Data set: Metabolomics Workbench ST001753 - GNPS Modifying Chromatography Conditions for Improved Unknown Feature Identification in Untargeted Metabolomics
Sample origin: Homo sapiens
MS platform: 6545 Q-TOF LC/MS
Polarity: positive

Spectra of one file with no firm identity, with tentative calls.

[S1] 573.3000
573.298|1000 precursor, 556.271|69 C23H38N7O9+ (NH3 lost), 555.284|59, 538.260|60 C23H36N7O8+ (H2O + NH3 lost), 428.231|88, 427.229|877 C18H31N6O6+, 410.203|306 C18H28N5O6+, 409.219|64, 400.236|42, 399.233|234, 389.218|54, 388.218|531 C16H30N5O6+, 382.206|156, 353.179|47 C15H29O9+, 325.187|45 C15H25N4O4+, 317.181|300 C13H25N4O5+, 316.195|95 C11H24N8O3+•, 314.146|138 C12H20N5O5+, 299.171|78, 297.118|60, 260.159|252 C11H22N3O4+, 257.124|108 C10H17N4O4+, 254.149|66 C12H20N3O3+, 243.133|40 C11H19N2O4+, 242.150|107 C11H20N3O3+, 186.086|180 C7H12N3O3+, 169.060|55 C7H9N2O3+, 147.076|545 C5H11N2O3+, 130.049|60 C5H8NO3+, 86.097|126 C5H12N+
Result: Tentatively CCC(C)C(NC(=O)CNC(=O)C(N)CCC(N)=O)C(=O)NC(C)C(=O)NCC(=O)NC(CCC(N)=O)C(=O)O or a related isomer (C23H40N8O9, [M+H]+). Confidence 0.51.

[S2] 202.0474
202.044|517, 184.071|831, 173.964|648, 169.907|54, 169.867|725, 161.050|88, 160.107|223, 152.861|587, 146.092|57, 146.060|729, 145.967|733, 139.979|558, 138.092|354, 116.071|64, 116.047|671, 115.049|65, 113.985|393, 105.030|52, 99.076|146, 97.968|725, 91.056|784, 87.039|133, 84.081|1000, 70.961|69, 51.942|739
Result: Neutral losses: C3H2O3 to 116.047. Formula: undetermined. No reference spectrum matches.

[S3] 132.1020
117.056|74, 104.051|171, 93.056|58, 90.904|127, 88.013|49, 86.096|1000 C5H12N+ (CH2O2 lost), 84.045|58, 77.038|73, 73.065|51 C4H9O+ (C2H5NO lost), 69.071|70 C5H9+ (CH5NO2 lost), 67.935|637, 56.943|65, 55.935|58, 51.941|112, 46.987|76, 44.050|909 C2H6N+ (C4H8O2 lost), 43.055|469 C3H7+ (C3H7NO2 lost), 42.034|116 C2H4N+ (C4H10O2 lost), 41.039|130 C3H5+ (C3H9NO2 lost)
Result: Likely Leucine, CC(C)CC(N)C(=O)O or a close isomer (C6H13NO2, [M+H]+). Likely class: Carboxylic acids and derivatives. Confidence 0.76.
Possible structures for C6H13NO2 [M+H]+ (probability): Leucine, CC(C)CC(N)C(=O)O, p=0.76; not listed, p=0.24

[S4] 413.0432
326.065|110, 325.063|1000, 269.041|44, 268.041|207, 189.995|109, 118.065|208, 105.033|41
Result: Low-mass fragments fit 118.065 C8H8N+. Formula candidates: C11H17N4O9S2+ (100% of fragment height). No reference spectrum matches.

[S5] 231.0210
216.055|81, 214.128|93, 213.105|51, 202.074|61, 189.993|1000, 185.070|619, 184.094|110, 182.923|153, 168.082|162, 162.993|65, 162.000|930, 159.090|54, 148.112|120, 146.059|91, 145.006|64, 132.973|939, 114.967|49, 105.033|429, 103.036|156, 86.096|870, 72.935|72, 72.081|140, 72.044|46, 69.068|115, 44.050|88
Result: Formula: undetermined. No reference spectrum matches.

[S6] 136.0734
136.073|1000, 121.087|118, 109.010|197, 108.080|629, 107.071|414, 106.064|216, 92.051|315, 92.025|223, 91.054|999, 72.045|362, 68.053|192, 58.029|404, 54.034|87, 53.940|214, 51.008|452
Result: Low-mass fragments fit 108.080 C7H10N+, 106.064 C7H8N+, 72.045 C3H6NO+, 54.034 C3H4N+. Formula: undetermined. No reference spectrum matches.

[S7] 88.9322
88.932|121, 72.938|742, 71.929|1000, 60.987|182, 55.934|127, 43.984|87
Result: Reads as inorganic or metal-containing ion. Confidence 0.80.

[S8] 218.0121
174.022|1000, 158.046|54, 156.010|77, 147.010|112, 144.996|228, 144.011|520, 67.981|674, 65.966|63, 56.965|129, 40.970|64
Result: Likely calcium adduct ion: CaC9H8NO3+. Confidence 0.80.

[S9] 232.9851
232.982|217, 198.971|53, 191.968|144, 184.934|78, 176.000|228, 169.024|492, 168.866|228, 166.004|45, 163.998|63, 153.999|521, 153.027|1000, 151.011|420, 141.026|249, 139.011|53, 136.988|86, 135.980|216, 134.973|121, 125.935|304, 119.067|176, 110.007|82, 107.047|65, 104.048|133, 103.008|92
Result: Neutral losses: SO3 to 153.027. Low-mass fragments fit 169.024 C6H5N2O4+. Formula: undetermined. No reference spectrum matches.

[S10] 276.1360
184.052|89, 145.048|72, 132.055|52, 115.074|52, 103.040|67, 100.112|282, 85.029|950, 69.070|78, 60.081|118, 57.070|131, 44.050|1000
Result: Formula candidates: C12H23NO4P+ (62% of fragment height). The first would be C12H22NO4P as [M+H]+. Under C12H23NO4P+: fragment formulas: 100.112 C6H14N+, 69.070 C5H9+, 60.081 C3H10N+, 57.070 C4H9+, 44.050 C2H6N+. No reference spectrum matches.

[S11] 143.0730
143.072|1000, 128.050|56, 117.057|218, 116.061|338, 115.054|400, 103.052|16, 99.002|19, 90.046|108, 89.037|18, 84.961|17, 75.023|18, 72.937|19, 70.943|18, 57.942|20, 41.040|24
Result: Neutral losses: HCN to 116.061. Low-mass fragments fit 128.050 C9H6N+, 115.054 C9H7+. Formula: undetermined. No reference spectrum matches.

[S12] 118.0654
118.065|913 precursor, 91.054|1000 C7H7+ (HCN lost), 72.081|114, 59.073|176, 58.065|152, 44.050|123
Result: Tentative composition C8H8N+. The call may need more than this one scan. Confidence 0.55.

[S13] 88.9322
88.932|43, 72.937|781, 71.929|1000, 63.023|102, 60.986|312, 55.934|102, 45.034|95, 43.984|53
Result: Reads as inorganic or metal-containing ion. Confidence 0.80.

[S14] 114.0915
114.091|1000 precursor, 112.075|27, 96.081|91 C6H10N+ (H2O lost), 86.060|506 C4H8NO+ (C2H4 lost), 79.055|168 C6H7+ (H2O + NH3 lost), 72.937|555, 71.049|23 C4H7O+ (C2H5N lost), 70.065|26 C4H8N+ (C2H4O lost), 69.070|231 C5H9+ (CH3NO lost), 69.034|88 C4H5O+ (C2H7N lost), 68.050|91, 67.935|34, 57.936|37, 55.054|154 C4H7+ (C2H5NO lost), 55.018|51 C3H3O+ (C3H9N lost), 44.050|38 C2H6N+ (C4H6O lost), 44.014|386 CH2NO+ (C5H10 lost), 43.055|134 C3H7+ (C3H5NO lost), 41.039|168 C3H5+ (C3H7NO lost)
Result: [M+H]+ of C6H11NO: Caprolactam, OC1=NCCCCC1. Confidence 0.94.
Possible structures for C6H11NO [M+H]+ (probability): Caprolactam, OC1=NCCCCC1, p=0.94; not listed, p=0.06

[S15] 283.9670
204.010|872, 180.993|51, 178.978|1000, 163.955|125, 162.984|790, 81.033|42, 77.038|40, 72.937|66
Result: Likely iron adduct ion: FeC9H10NO4S+. Confidence 0.55.

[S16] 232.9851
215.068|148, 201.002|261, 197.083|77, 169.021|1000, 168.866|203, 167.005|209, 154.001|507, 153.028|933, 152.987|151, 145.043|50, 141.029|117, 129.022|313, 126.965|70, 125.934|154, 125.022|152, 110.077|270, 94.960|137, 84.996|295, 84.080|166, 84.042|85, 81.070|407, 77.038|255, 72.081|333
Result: Neutral losses: SO3 to 153.028. Low-mass fragments fit 141.029 C5H5N2O3+, 77.038 C6H5+. Formula: undetermined. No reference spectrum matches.
